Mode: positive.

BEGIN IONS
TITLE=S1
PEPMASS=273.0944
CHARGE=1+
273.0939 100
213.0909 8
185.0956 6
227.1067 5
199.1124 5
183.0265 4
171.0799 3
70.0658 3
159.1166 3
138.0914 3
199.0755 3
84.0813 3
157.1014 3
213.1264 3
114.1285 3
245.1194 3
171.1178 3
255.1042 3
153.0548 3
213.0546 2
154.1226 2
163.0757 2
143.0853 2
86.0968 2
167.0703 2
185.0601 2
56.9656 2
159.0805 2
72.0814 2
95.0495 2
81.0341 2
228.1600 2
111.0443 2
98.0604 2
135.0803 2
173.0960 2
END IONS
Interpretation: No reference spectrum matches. No formula scored well. Low-mass fragments fit 159.0805 C11H11O+, 157.1014 C12H13+, 138.0914 C8H12NO+, 111.0443 C6H7O2+, 98.0604 C5H8NO+, 95.0495 C6H7O+, 86.0968 C5H12N+, 84.0813 C5H10N+, 81.0341 C5H5O+, 72.0814 C4H10N+, 70.0658 C4H8N+. Often a marker: 86.0968 (leucine or isoleucine immonium), 84.0813 (lysine or pipecolate immonium), 70.0658 (proline immonium); isomers are possible. tR 4.1 min.

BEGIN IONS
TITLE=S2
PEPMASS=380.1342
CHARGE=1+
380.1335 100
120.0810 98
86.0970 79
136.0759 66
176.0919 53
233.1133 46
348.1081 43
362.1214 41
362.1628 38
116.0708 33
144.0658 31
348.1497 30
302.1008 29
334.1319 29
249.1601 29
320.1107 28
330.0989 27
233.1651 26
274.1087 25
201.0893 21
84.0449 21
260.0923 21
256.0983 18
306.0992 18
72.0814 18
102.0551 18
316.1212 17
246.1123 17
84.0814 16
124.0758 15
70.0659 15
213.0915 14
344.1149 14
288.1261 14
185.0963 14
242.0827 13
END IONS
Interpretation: Best ion formula, uncertain: C18H22NO8+. tR 4.2 min.
Peak assignments: 70.0659 C4H8N+; 72.0814 C4H10N+; 84.0449 C4H6NO+; 84.0814 C5H10N+; 86.0970 C5H12N+; 102.0551 C4H8NO2+; 116.0708 C5H10NO2+; 120.0810 C8H10N+; 124.0758 C7H10NO+; 136.0759 C8H10NO+; 144.0658 C6H10NO3+; 176.0919 C7H14NO4+; 185.0963 C13H13O+ (loss of C5H9NO7); 213.0915 C14H13O2+ (loss of C4H9NO6); 242.0827 C14H12NO3+ (loss of C4H10O5); 246.1123 C14H16NO3+ (loss of C4H6O5); 256.0983 C15H14NO3+ (loss of C3H8O5); 260.0923 C14H14NO4+ (loss of C4H8O4); 274.1087 C15H16NO4+ (loss of C3H6O4); 302.1008 C13H18O8+•; 330.0989 C17H16NO6+ (loss of CH6O2); 348.1081 C17H18NO7+ (loss of CH4O); 380.1335 precursor

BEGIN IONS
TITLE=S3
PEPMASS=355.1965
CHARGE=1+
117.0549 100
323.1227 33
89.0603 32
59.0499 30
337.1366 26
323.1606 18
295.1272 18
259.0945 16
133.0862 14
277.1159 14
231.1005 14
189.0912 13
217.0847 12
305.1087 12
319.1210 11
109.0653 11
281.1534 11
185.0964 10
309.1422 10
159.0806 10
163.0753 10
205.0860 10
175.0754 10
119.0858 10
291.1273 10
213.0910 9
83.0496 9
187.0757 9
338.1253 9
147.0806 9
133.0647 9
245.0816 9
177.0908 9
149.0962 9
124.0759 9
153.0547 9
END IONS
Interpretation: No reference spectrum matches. No formula scored well. Low-mass fragments fit 153.0547 C8H9O3+, 149.0962 C10H13O+, 133.0862 C6H13O3+, 133.0647 C9H9O+, 124.0759 C7H10NO+, 119.0858 C9H11+, 117.0549 C5H9O3+, 109.0653 C7H9O+, 89.0603 C4H9O2+, 83.0496 C5H7O+. Often a marker: 89.0603 (polyethylene glycol unit); isomers are possible. tR 4.2 min.

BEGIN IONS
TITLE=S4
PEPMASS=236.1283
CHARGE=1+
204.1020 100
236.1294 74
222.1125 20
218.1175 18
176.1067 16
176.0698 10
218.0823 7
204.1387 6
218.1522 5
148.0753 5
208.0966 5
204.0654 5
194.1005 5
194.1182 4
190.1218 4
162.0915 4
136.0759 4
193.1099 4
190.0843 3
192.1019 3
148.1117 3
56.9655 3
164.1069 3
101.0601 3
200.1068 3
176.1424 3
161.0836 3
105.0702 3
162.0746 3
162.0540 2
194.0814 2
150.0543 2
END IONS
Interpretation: C13H18NO3+; most likely C13H17NO3 as [M+H]+. No structure assigned. tR 4.2 min.
Peak assignments: 148.0753 C9H10NO+ (loss of C4H8O2); 176.1067 C11H14NO+ (loss of C2H4O2); 194.1182 C11H16NO2+ (loss of C2H2O); 204.1020 C12H14NO2+ (loss of CH4O); 208.0966 C11H14NO3+ (loss of C2H4); 218.1175 C13H16NO2+ (loss of H2O); 222.1125 C12H16NO3+ (loss of CH2); 236.1294 precursor

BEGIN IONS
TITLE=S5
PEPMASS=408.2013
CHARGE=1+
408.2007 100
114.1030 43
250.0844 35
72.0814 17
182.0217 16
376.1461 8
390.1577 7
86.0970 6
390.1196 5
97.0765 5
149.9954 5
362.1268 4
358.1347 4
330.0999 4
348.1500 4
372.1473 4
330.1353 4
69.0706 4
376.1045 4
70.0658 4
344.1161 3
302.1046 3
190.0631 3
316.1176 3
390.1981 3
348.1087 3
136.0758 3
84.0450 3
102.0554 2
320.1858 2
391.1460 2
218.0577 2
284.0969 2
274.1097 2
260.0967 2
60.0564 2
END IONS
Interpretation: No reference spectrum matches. No formula scored well. Low-mass fragments fit 136.0758 C8H10NO+, 114.1030 C5H12N3+, 102.0554 C4H8NO2+, 97.0765 C5H9N2+, 86.0970 C5H12N+, 84.0450 C4H6NO+, 72.0814 C4H10N+, 70.0658 C4H8N+. tR 4.2 min.

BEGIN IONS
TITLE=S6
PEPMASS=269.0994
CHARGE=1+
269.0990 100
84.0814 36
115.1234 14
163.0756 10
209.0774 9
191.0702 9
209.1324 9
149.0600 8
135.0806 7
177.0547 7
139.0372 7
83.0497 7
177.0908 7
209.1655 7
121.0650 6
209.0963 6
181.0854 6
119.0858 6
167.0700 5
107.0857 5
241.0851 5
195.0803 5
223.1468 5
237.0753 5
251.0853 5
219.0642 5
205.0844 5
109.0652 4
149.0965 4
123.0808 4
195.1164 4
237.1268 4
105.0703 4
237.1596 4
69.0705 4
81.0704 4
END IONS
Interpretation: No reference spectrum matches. No formula scored well. Losses from the precursor: CH2O2 + H2O to 205.0844. Low-mass fragments fit 123.0808 C8H11O+, 119.0858 C9H11+, 115.1234 C6H15N2+, 109.0652 C7H9O+, 107.0857 C8H11+, 105.0703 C8H9+, 83.0497 C5H7O+, 81.0704 C6H9+, 69.0705 C5H9+. tR 4.3 min.

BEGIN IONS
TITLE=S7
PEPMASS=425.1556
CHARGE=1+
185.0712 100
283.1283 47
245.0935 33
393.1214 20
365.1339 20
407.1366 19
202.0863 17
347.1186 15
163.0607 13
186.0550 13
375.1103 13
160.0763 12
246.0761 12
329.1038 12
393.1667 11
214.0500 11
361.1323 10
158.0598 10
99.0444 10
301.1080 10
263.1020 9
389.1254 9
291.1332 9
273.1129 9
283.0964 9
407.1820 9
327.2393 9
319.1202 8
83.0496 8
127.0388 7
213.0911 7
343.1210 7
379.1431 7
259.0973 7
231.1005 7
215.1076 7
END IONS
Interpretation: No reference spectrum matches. Formula candidates: C20H29N2O4S2+ (72% of fragment height). Losses from the precursor: C6H12O6 to 245.0935. Low-mass fragments fit 163.0607 C6H11O5+, 127.0388 C6H7O3+, 99.0444 C5H7O2+, 83.0496 C5H7O+. tR 4.3 min.

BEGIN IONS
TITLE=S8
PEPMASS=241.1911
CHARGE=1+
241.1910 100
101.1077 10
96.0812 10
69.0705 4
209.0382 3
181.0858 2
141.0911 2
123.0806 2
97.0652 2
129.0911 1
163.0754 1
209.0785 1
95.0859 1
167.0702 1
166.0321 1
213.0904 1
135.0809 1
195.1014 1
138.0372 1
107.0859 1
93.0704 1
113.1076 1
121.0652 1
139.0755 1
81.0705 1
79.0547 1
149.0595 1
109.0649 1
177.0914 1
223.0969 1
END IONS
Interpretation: C13H25N2O2+; most likely C13H24N2O2 as [M+H]+. No structure assigned. tR 4.3 min.
Peak assignments: 69.0705 C5H9+ (loss of C8H16N2O2); 79.0547 C6H7+ (loss of C7H18N2O2); 81.0705 C6H9+ (loss of C7H16N2O2); 93.0704 C7H9+ (loss of C6H16N2O2); 95.0859 C7H11+ (loss of C6H14N2O2); 96.0812 C6H10N+ (loss of C7H15NO2); 97.0652 C6H9O+ (loss of C7H16N2O); 101.1077 C5H13N2+ (loss of C8H12O2); 107.0859 C8H11+ (loss of C5H14N2O2); 109.0649 C7H9O+ (loss of C6H16N2O); 113.1076 C6H13N2+ (loss of C7H12O2); 121.0652 C8H9O+ (loss of C5H16N2O); 123.0806 C8H11O+ (loss of C5H14N2O); 129.0911 C7H13O2+ (loss of C6H12N2); 139.0755 C8H11O2+ (loss of C5H14N2); 141.0911 C8H13O2+ (loss of C5H12N2); 241.1910 precursor

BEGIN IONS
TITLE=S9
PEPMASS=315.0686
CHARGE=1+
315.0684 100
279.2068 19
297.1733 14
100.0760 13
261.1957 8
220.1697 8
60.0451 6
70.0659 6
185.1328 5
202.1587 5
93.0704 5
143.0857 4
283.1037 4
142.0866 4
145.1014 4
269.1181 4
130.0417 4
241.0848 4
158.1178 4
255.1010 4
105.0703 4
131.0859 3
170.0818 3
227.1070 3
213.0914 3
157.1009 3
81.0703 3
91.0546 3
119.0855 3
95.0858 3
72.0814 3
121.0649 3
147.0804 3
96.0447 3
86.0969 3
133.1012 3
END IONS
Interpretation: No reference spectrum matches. No formula scored well. Low-mass fragments fit 147.0804 C10H11O+, 145.1014 C11H13+, 143.0857 C11H11+, 131.0859 C10H11+, 121.0649 C8H9O+, 119.0855 C9H11+, 105.0703 C8H9+, 100.0760 C5H10NO+, 96.0447 C5H6NO+, 95.0858 C7H11+, 93.0704 C7H9+, 91.0546 C7H7+, 86.0969 C5H12N+, 81.0703 C6H9+, 72.0814 C4H10N+. Often a marker: 91.0546 (benzyl or tropylium); isomers are possible. tR 4.4 min.

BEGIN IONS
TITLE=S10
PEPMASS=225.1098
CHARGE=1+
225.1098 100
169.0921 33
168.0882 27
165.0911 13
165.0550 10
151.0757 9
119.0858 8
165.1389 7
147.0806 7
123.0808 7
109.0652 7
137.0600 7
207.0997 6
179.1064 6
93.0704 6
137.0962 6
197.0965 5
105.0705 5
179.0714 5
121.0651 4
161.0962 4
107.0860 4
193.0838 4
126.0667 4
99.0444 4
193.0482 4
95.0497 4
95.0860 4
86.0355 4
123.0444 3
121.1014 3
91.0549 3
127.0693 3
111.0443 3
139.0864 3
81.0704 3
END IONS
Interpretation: Best ion formula, uncertain: C10H18NaO4+. Another ion of the same compound would help confirm this. tR 4.4 min.

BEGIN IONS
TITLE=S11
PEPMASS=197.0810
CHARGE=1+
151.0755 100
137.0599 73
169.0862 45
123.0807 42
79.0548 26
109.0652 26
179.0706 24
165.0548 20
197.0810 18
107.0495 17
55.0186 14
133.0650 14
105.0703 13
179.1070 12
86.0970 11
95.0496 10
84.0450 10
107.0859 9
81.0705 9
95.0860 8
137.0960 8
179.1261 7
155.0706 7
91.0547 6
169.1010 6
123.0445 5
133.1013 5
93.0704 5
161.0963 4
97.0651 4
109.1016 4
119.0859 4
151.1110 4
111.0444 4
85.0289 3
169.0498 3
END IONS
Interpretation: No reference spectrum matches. No formula scored well. Losses from the precursor: CO to 169.0862, CH2O2 to 151.0755, C2H4O2 to 137.0599, C2H2O3 to 123.0807. Low-mass fragments fit 155.0706 C8H11O3+, 137.0960 C9H13O+, 123.0807 C8H11O+, 123.0445 C7H7O2+, 109.0652 C7H9O+, 107.0859 C8H11+, 107.0495 C7H7O+, 105.0703 C8H9+, 95.0860 C7H11+, 95.0496 C6H7O+, 91.0547 C7H7+, 81.0705 C6H9+, 79.0548 C6H7+. tR 4.4 min.

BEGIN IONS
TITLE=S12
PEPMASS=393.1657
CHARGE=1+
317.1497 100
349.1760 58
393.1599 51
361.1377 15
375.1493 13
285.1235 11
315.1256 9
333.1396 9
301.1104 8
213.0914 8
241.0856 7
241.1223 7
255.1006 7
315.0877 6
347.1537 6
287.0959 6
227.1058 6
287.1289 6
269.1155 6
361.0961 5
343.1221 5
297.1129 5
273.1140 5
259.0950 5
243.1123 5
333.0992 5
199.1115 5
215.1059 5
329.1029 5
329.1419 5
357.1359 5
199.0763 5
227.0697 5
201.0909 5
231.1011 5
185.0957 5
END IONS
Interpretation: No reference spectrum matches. Formula candidates: C19H25N2O7+ (47% of fragment height). Losses from the precursor: CO2 to 349.1760. tR 4.8 min.

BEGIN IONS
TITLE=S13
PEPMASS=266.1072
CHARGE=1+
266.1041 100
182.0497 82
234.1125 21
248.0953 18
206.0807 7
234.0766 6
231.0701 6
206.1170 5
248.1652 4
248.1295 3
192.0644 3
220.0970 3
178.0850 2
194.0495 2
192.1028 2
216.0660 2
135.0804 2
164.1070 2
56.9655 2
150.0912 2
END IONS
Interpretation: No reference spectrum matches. No formula scored well. tR 4.8 min.

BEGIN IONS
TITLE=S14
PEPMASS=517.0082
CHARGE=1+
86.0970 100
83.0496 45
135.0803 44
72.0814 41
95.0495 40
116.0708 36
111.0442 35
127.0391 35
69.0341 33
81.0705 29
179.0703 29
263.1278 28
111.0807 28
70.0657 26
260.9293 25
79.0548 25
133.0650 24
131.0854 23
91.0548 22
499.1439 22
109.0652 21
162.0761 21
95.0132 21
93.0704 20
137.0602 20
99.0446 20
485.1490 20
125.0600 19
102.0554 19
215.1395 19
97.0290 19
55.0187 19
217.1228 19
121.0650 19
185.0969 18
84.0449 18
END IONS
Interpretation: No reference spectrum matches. No formula scored well. Low-mass fragments fit 137.0602 C8H9O2+, 127.0391 C6H7O3+, 125.0600 C7H9O2+, 121.0650 C8H9O+, 116.0708 C5H10NO2+, 111.0807 C7H11O+, 111.0442 C6H7O2+, 109.0652 C7H9O+, 102.0554 C4H8NO2+, 99.0446 C5H7O2+, 97.0290 C5H5O2+, 95.0495 C6H7O+, 95.0132 C5H3O2+, 93.0704 C7H9+, 91.0548 C7H7+, 86.0970 C5H12N+, 84.0449 C4H6NO+, 83.0496 C5H7O+, 81.0705 C6H9+, 79.0548 C6H7+, 72.0814 C4H10N+, 70.0657 C4H8N+, 69.0341 C4H5O+. Often a marker: 91.0548 (benzyl or tropylium), 86.0970 (leucine or isoleucine immonium), 84.0449 (glutamate or glutamine fragment); isomers are possible. tR 4.9 min.

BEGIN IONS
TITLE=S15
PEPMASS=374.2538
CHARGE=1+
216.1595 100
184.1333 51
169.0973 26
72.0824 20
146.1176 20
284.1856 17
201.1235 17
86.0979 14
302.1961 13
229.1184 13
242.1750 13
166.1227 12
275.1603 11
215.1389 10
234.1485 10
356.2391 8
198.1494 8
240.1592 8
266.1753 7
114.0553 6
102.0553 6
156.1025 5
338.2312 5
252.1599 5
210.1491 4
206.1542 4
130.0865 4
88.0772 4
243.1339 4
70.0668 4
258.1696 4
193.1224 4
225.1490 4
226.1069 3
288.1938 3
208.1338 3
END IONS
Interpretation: C19H36NO6+; most likely C19H35NO6 as [M+H]+. No structure assigned. tR 5.0 min.
Peak assignments: 102.0553 C4H8NO2+; 114.0553 C5H8NO2+; 130.0865 C6H12NO2+; 146.1176 C7H16NO2+; 156.1025 C8H14NO2+; 166.1227 C10H16NO+; 184.1333 C10H18NO2+ (loss of C9H18O4); 198.1494 C11H20NO2+ (loss of C8H16O4); 210.1491 C12H20NO2+ (loss of C7H16O4); 216.1595 C11H22NO3+ (loss of C8H14O3); 240.1592 C13H22NO3+ (loss of C6H14O3); 242.1750 C13H24NO3+ (loss of C6H12O3); 284.1856 C15H26NO4+ (loss of C4H10O2); 302.1961 C15H28NO5+ (loss of C4H8O)

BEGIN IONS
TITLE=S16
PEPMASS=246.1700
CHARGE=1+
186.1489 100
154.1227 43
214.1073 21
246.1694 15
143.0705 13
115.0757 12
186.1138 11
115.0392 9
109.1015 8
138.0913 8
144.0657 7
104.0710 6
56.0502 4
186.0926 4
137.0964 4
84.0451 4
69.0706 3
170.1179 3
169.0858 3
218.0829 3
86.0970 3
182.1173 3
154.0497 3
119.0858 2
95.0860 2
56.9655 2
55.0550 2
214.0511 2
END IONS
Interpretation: The ion is C12H24NO4+. This scan alone may not settle the call. tR 5.0 min.
Peak assignments: 56.0502 C3H6N+ (loss of C9H18O4); 104.0710 C4H10NO2+ (loss of C8H14O2); 109.1015 C8H13+ (loss of C4H11NO4); 115.0392 C5H7O3+ (loss of C7H17NO); 115.0757 C6H11O2+ (loss of C6H13NO2); 137.0964 C9H13O+ (loss of C3H11NO3); 143.0705 C7H11O3+ (loss of C5H13NO); 144.0657 C6H10NO3+ (loss of C6H14O); 154.1227 C9H16NO+ (loss of C3H8O3); 186.1138 C9H16NO3+ (loss of C3H8O); 186.1489 C10H20NO2+ (loss of C2H4O2); 246.1694 precursor

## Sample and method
Source given for the study: environmental samples
Preparation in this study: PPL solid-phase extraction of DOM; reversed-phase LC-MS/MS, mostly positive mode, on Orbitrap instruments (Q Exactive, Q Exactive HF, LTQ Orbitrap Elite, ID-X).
Method: laboratory 7
Material: algae extract 45% in marine DOM
Extract: PPL solid-phase extraction
Dataset: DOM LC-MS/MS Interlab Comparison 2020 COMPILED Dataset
